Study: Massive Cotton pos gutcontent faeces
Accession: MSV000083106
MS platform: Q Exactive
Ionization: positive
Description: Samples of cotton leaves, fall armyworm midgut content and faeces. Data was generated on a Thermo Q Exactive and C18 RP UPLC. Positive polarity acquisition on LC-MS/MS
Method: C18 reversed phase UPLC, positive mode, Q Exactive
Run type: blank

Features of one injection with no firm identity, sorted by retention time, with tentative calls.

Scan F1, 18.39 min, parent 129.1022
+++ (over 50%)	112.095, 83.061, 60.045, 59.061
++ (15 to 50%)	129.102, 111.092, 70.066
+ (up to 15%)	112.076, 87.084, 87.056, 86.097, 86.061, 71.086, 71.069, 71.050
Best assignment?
Ion C6H13N2O+, likely [M+H]+ of C6H12N2O; structure open.

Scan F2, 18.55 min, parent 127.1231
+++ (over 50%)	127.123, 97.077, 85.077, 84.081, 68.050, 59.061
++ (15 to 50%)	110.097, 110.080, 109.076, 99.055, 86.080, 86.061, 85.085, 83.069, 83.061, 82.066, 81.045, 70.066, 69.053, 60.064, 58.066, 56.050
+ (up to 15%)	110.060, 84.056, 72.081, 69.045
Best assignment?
Ion C7H15N2+, likely [M+H]+ of C7H14N2; structure open.
Candidates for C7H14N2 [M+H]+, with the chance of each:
N,N'-Diisopropylcarbodiimide, CC(C)N=C=NC(C)C 9%
N'-but-3-ynylpropane-1,3-diamine, C#CCCNCCCN 4%
something else 87%

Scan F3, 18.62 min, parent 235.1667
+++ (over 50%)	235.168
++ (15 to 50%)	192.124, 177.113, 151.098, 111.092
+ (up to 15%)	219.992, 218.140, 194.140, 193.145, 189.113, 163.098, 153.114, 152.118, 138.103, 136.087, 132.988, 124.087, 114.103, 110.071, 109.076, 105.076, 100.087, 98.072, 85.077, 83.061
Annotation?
Assigned ions: 194.140 C9H16N5+, 192.124 C9H14N5+, 153.114 C7H13N4+, 151.098 C7H11N4+, 111.092 C6H11N2+, 110.071 C5H8N3+. Best ion formula, uncertain: C11H19N6+.

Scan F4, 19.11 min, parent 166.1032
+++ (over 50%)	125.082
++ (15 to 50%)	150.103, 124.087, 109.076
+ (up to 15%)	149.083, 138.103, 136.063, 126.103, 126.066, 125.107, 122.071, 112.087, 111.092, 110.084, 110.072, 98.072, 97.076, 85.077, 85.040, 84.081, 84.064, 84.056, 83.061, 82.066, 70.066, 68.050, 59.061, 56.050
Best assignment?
Fragments with one fitting formula: 59.061 C2H7N2+.

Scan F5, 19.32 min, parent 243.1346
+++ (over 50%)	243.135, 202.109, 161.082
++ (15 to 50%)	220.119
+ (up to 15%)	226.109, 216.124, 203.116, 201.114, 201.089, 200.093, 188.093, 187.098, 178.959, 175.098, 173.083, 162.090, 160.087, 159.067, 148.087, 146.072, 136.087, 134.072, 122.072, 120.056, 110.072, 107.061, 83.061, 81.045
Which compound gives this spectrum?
Best ion formula, uncertain: C12H15N6+. This ion alone may not settle the call.

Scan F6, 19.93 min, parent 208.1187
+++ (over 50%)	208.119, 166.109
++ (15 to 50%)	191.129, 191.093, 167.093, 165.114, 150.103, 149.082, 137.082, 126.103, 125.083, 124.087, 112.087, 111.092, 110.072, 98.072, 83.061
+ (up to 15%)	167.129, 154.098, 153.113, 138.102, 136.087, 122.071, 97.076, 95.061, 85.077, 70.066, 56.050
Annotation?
Best ion formula, uncertain: C9H14N5O+.

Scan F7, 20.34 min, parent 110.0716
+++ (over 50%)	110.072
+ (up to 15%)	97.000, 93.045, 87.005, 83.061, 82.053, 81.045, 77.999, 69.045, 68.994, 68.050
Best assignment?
Composition C5H8N3+; not identified further.

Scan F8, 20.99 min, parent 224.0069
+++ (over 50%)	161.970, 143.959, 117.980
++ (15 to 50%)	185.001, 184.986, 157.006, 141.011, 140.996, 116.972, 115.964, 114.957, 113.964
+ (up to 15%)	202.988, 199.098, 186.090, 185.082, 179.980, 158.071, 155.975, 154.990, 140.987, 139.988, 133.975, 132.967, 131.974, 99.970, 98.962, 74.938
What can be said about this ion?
Reads as inorganic or metal-containing ion.

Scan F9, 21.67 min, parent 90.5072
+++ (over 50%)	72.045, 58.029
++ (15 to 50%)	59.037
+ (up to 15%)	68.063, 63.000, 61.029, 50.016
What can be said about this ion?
No confident match or formula.

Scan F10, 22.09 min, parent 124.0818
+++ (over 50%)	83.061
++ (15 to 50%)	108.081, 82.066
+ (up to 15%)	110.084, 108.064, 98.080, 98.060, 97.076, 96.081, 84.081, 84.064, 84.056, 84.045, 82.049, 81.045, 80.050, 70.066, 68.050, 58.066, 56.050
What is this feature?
No annotation.

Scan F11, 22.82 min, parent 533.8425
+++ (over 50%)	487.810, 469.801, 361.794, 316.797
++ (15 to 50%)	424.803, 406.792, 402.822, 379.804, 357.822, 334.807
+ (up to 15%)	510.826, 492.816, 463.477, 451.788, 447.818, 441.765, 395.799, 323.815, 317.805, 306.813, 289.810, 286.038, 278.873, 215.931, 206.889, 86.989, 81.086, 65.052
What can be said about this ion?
Reads as inorganic or metal-containing ion.

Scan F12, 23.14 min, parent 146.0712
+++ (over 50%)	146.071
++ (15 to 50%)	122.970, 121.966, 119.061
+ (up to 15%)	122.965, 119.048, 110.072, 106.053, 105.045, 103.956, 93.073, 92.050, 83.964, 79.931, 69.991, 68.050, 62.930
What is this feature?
Composition C8H8N3+; not identified further.

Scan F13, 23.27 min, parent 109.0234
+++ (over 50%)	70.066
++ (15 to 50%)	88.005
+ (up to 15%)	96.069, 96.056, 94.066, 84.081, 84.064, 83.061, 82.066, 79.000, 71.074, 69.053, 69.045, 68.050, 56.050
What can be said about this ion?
Unknown.

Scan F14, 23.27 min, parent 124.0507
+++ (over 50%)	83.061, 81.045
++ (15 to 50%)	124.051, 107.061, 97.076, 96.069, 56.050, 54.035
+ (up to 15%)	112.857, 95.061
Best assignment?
Best ion formula, uncertain: C5H6N3O+. This ion alone may not settle the call.

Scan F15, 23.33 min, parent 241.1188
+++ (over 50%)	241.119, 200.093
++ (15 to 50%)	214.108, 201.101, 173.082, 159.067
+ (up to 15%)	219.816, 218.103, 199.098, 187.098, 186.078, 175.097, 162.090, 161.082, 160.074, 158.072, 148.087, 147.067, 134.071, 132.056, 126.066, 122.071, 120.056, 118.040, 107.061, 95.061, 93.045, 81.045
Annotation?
Best ion formula, uncertain: C12H13N6+. This ion alone may not settle the call.

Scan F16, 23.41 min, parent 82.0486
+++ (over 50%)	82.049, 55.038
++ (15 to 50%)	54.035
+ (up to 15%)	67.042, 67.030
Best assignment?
Neutral losses: HCN to 55.038.

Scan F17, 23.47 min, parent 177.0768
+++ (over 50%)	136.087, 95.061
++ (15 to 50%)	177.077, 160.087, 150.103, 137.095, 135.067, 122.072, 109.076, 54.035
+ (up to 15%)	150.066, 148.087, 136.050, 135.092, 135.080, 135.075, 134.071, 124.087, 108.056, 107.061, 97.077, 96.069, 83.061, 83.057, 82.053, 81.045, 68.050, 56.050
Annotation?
Composition C8H9N4O+; not identified further.

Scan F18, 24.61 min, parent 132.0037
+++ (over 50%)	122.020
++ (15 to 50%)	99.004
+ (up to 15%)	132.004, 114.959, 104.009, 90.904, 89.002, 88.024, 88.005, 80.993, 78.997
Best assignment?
Probably not a sample metabolite as such: magnesium adduct ion, MgC4H5O2Na+.

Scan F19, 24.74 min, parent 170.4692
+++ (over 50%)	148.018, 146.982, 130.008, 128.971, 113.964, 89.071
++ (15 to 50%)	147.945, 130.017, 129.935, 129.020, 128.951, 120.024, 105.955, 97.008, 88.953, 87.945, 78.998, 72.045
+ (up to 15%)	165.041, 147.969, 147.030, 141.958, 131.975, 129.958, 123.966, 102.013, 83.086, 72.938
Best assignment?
Not annotated.

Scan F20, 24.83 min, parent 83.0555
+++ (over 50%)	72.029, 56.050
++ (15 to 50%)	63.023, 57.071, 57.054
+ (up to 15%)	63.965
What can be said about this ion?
Unknown.
